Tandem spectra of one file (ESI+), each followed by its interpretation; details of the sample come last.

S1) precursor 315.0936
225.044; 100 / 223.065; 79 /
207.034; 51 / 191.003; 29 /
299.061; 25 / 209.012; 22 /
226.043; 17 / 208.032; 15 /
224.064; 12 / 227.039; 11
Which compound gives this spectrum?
Reads as siloxane background ion. Observed at 5.1 min.

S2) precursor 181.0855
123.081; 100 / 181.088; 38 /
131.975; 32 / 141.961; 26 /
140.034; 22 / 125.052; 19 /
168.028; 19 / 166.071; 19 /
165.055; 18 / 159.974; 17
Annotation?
Not annotated. Observed at 5.1 min.

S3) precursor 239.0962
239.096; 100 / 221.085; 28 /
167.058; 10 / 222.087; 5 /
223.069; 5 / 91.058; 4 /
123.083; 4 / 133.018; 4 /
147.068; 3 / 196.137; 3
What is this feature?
Reads as siloxane background ion. A better scan would help confirm this. Observed at 5.2 min.

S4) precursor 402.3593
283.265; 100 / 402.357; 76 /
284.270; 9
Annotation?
Ion formula probably C23H48NO4+. Observed at 5.2 min.

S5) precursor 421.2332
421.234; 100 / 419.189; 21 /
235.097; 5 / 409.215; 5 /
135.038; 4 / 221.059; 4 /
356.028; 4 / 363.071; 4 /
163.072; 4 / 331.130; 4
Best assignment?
Ion formula probably C18H39NaO7P+. Observed at 5.2 min.

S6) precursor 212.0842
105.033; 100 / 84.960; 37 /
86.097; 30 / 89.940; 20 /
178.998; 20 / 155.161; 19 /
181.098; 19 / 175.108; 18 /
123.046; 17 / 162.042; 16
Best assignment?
Fragment formulas: 105.033 C7H5O+, 86.097 C5H12N+. Ion formula probably C11H15ClNO+. Observed at 5.2 min.

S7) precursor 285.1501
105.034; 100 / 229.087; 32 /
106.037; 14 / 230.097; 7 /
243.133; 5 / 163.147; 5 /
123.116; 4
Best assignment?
Precursor loses C4H8 to 229.087. Peaks explained: 229.087 C14H13O3+, 105.034 C7H5O+. Ion formula probably C18H21O3+. Observed at 5.3 min.

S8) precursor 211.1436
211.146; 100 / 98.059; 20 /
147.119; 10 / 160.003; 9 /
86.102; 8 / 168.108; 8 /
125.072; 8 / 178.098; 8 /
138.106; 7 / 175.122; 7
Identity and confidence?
Precursor loses 2 H2O to 175.122. Ion formula C11H19N2O2+; adduct and structure open. A better scan would help confirm this. Observed at 5.3 min.

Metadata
Sample origin: Eggerthella lenta
Mass spectrometer: maXis
Preparation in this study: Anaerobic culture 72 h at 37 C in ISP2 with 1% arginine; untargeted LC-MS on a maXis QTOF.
Time: 72 h
Medium: ISP2 with 1% arginine
Strain: AB8n2
Method: maXis
Setting: anaerobic, 37 C
Data set: UCSF E lenta cultures of 30 isolates
Tags: culture
